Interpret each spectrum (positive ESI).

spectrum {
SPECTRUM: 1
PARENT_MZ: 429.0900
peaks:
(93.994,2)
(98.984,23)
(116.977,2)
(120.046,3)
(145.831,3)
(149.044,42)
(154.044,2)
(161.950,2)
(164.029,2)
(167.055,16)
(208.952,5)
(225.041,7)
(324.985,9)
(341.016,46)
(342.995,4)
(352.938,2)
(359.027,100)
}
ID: Reads as siloxane background ion. Estimated probability 0.95. Retention 1.7 min.

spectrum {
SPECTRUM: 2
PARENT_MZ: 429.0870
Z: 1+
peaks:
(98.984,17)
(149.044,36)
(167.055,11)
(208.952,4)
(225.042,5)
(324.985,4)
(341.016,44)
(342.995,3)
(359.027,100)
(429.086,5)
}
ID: Reads as siloxane background ion. Estimated probability 0.95. Retention 0.6 min.

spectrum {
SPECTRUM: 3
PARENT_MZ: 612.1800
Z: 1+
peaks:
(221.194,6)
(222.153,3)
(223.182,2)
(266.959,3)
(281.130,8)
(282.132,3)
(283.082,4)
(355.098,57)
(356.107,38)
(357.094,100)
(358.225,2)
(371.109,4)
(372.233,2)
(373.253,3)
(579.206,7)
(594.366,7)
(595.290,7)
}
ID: Reads as siloxane background ion. This scan alone may not settle the call. Estimated probability 0.82. Retention 0.3 min.

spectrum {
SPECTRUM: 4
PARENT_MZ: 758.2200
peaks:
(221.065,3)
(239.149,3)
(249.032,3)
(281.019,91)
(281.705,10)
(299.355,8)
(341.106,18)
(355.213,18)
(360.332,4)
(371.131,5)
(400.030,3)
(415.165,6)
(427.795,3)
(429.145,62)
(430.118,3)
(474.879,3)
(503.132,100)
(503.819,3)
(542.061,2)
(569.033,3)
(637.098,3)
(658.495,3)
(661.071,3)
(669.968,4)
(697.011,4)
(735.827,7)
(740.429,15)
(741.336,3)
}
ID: Reads as siloxane background ion. This scan alone may not settle the call. Estimated probability 0.93. Retention 0.6 min.

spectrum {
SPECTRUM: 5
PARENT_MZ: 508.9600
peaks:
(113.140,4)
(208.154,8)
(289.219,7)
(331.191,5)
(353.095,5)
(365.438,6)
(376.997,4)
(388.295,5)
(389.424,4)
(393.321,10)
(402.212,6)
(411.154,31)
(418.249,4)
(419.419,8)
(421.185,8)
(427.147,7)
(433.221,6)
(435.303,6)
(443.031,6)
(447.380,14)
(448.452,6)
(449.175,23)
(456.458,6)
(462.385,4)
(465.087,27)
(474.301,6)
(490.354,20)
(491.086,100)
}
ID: Reads as inorganic or metal-containing ion. This scan alone may not settle the call. Estimated probability 0.69. Retention 0.9 min.

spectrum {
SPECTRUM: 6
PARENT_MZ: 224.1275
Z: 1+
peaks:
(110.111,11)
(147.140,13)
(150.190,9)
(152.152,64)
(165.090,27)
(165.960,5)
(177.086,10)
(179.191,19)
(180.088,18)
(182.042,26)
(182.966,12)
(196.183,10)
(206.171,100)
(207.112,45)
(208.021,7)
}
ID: Best ion formula, uncertain: C12H18NO3+. This scan alone may not settle the call. Some main peaks are unassigned, so the spectrum may be mixed. Retention 0.4 min.

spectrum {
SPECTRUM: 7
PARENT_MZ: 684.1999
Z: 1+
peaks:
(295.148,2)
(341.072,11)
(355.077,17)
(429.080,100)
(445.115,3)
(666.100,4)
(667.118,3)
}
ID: Reads as siloxane background ion. Estimated probability 0.95. Retention 1.4 min.

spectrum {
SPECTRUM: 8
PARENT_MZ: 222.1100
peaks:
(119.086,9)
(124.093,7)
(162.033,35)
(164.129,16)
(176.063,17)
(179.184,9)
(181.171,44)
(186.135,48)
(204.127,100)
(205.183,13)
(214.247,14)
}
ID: Best ion formula, uncertain: C12H16NO3+. This scan alone may not settle the call. Some main peaks are unassigned, so the spectrum may be mixed. Retention 0.5 min.

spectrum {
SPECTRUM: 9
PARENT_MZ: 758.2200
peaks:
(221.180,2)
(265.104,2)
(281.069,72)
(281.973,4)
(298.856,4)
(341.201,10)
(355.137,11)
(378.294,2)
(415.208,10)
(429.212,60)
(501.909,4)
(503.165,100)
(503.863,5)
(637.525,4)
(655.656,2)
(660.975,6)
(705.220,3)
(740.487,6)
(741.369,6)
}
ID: Reads as siloxane background ion. This scan alone may not settle the call. Estimated probability 0.92. Retention 1.6 min.

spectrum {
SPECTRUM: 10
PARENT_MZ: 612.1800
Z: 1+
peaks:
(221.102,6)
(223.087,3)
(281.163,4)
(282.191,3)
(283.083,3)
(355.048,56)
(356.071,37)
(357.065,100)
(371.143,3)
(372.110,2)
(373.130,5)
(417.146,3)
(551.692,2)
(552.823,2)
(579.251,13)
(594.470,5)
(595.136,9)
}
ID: Reads as siloxane background ion. This scan alone may not settle the call. Estimated probability 0.93. Retention 1.3 min.

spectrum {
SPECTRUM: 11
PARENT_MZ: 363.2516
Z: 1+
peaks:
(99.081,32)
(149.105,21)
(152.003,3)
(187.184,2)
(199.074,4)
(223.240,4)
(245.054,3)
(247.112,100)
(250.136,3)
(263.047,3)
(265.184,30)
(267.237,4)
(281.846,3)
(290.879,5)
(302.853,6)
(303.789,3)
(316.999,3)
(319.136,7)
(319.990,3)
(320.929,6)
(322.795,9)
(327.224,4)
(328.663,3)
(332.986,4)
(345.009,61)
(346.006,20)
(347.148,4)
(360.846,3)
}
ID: Best ion formula, uncertain: C22H35O4+. Some main peaks are unassigned, so the spectrum may be mixed. Retention 1.5 min.

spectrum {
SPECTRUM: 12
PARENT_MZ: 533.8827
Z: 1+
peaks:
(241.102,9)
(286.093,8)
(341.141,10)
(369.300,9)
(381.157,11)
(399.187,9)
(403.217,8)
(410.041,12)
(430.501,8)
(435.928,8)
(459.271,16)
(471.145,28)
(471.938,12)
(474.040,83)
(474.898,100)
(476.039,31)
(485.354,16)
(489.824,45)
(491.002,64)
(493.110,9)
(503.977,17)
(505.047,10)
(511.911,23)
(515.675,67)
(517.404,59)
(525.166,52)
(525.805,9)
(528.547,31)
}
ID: Reads as inorganic or metal-containing ion. This scan alone may not settle the call. Estimated probability 0.78. Retention 0.2 min.

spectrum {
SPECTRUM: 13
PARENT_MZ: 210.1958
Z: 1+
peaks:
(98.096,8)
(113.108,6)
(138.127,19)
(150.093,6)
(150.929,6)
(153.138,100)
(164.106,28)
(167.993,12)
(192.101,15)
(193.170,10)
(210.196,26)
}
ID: C12H24N3+; most likely C12H23N3 as [M+H]+. No structure assigned. This scan alone may not settle the call. Estimated probability 0.79. Retention 1.4 min.
Annotated peaks: 98.096 C6H12N+; 113.108 C6H13N2+ (loss of C6H11N); 138.127 C9H16N+ (loss of C3H8N2); 153.138 C9H17N2+ (loss of C3H7N); 210.196 C12H24N3+ precursor

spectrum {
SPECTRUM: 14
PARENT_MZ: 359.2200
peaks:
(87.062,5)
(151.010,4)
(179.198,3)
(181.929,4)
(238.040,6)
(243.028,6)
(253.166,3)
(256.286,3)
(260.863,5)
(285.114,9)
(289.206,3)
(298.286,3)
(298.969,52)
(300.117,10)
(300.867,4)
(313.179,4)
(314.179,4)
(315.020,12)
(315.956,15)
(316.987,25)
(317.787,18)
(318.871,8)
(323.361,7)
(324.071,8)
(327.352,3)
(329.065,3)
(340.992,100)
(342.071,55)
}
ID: Best ion formula, uncertain: C22H31O4+. Some main peaks are unassigned, so the spectrum may be mixed. Retention 1.0 min.

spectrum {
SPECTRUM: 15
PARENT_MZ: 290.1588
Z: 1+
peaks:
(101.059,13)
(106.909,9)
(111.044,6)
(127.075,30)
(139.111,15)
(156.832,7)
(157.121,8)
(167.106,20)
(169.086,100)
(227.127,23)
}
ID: C13H24NO6+; most likely C13H20O6 as [M+NH4]+. No structure assigned. Estimated probability 0.90. Retention 1.0 min.
Chance of each structure for C13H20O6 [M+NH4]+: 6,8-dioxotridecanedioic acid, O=C(O)CCCCC(=O)CC(=O)CCCCC(=O)O 0.05; CCC1CC(=O)OC(C)CC(=O)OC(C)CC(=O)O1 0.03; CC(C)(CC(=O)CC(=O)CC(C)(C)C(=O)O)C(=O)O (in silico) 0.03; other 0.89
Annotated peaks: 101.059 C5H9O2+; 111.044 C6H7O2+; 127.075 C7H11O2+; 139.111 C9H15O+; 157.121 C9H17O2+; 167.106 C10H15O2+; 169.086 C9H13O3+; 227.127 C12H19O4+ (loss of CH5NO2)

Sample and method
Organism: Homo sapiens
MS platform: LTQ Orbitrap Velos
Material: primary human airway epithelial cells
Treatment: mock infection
Extract: MPLEx chloroform/methanol, organic phase
Time: 12 h
Method: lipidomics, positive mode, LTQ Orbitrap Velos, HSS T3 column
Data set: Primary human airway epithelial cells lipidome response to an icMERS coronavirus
